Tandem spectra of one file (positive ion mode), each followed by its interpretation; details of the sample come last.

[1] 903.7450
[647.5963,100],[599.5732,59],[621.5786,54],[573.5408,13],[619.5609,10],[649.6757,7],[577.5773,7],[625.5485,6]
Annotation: Ion formula C57H100NaO6+; adduct and structure open. A better scan would help confirm this. tR 27.7 min.

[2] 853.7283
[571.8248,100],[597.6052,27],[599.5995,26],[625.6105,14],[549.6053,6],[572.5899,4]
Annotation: Ion formula C53H98NaO6+; adduct and structure open. A better scan would help confirm this. tR 27.8 min.

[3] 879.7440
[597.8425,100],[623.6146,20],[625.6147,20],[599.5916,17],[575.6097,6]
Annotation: Ion formula C55H100NaO6+; adduct and structure open. A better scan would help confirm this. Some main peaks are unassigned, so the spectrum may be mixed. tR 27.9 min.

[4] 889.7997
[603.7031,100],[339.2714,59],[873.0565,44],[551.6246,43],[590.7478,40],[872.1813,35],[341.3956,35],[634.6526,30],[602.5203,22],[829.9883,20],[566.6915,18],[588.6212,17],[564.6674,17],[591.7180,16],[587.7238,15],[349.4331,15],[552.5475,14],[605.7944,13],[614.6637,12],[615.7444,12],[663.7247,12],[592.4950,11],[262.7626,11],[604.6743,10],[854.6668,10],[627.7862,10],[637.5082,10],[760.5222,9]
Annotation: Best ion formula, uncertain: C55H105N2O6+. This ion alone may not settle the call. tR 27.8 min.

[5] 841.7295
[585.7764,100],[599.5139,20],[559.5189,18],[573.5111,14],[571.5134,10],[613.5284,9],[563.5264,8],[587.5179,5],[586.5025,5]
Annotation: Ion formula C52H98NaO6+; adduct and structure open. A better scan would help confirm this. Some main peaks are unassigned, so the spectrum may be mixed. tR 28.0 min.

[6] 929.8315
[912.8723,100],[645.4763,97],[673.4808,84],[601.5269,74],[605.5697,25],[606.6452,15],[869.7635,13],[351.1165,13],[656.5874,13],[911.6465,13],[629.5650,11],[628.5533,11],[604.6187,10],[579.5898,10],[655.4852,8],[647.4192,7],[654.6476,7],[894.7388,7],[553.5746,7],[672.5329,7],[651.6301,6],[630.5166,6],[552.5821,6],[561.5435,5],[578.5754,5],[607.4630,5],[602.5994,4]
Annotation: Best ion formula, uncertain: C58H109N2O6+. This ion alone may not settle the call. tR 28.1 min.

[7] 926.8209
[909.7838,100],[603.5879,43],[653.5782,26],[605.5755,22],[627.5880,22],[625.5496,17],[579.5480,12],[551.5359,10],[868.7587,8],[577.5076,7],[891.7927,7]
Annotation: Ion formula C59H108NO6+; adduct and structure open. tR 28.1 min.

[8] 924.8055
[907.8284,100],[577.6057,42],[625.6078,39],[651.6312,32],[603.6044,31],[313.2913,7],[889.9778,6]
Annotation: Best ion formula, uncertain: C59H106NO6+. A better scan would help confirm this. tR 27.7 min.

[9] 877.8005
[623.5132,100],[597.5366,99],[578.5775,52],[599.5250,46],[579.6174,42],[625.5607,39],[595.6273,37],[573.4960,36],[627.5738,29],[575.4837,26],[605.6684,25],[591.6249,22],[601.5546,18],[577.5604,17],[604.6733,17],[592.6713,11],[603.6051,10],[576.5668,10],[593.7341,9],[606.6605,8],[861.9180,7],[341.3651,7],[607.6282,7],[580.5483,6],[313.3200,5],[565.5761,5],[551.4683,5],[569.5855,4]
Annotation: Best ion formula, uncertain: C54H105N2O6+. A better scan would help confirm this. tR 28.1 min.

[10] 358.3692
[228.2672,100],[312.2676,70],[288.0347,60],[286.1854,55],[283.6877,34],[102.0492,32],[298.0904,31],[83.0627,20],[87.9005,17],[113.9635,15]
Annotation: Best ion formula, uncertain: C22H48NO2+. tR 27.8 min.

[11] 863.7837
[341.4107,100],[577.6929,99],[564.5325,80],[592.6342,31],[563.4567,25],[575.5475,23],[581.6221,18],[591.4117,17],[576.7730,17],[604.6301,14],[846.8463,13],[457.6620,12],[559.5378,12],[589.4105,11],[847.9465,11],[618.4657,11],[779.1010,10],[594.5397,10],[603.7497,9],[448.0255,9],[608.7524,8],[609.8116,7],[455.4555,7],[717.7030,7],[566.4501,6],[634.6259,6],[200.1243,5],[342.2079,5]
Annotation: Best ion formula, uncertain: C53H103N2O6+. This ion alone may not settle the call. tR 27.8 min.

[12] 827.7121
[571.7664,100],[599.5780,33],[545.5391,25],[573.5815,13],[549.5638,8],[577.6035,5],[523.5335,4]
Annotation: Ion formula C51H96NaO6+; adduct and structure open. A better scan would help confirm this. Some main peaks are unassigned, so the spectrum may be mixed. tR 27.8 min.

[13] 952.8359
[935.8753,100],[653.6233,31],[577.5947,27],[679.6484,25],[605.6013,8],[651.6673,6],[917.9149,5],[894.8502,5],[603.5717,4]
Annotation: Ion formula C61H110NO6+; adduct and structure open. A better scan would help confirm this. Some main peaks are unassigned, so the spectrum may be mixed. tR 28.1 min.

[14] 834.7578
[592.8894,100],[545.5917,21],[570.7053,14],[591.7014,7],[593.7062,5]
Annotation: Best ion formula, uncertain: C52H100NO6+. A better scan would help confirm this. Some main peaks are unassigned, so the spectrum may be mixed. tR 27.7 min.

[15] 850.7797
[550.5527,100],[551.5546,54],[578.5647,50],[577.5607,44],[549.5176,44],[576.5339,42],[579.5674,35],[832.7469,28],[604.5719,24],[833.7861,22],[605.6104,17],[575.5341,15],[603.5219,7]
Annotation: Best ion formula, uncertain: C53H102NO6+. What was isolated is the M+2 isotope of that ion. tR 27.8 min.

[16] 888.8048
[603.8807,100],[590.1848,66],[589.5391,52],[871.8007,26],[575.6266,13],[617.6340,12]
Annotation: Best ion formula, uncertain: C56H106NO6+. Some main peaks are unassigned, so the spectrum may be mixed. tR 28.0 min.

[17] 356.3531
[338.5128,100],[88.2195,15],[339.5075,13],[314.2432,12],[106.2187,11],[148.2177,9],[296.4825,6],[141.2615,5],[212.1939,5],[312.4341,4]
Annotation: Best ion formula, uncertain: C22H46NO2+. A better scan would help confirm this. Some main peaks are unassigned, so the spectrum may be mixed. tR 27.8 min.

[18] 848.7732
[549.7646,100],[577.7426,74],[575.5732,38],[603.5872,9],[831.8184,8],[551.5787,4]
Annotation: Best ion formula, uncertain: C53H102NO6+. A better scan would help confirm this. tR 27.8 min.

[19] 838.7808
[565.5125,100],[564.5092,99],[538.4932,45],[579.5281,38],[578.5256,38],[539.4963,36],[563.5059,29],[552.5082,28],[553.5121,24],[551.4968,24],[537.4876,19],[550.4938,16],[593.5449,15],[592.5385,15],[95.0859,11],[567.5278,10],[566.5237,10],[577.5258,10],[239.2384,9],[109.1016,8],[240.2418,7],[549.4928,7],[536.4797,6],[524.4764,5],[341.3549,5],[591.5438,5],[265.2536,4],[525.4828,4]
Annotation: Best ion formula, uncertain: C52H102NO6+. What was isolated is the M+2 isotope of that ion. tR 28.0 min.

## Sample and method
Sample origin: Homo sapiens
MS platform: LTQ Orbitrap Velos
Preparation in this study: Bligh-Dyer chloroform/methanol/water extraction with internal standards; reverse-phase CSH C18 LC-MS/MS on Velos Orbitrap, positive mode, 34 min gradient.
Time: 48 h
Treatment: viral protein orf6 plasmid
Strain: HEK293T
Material: cells
Project: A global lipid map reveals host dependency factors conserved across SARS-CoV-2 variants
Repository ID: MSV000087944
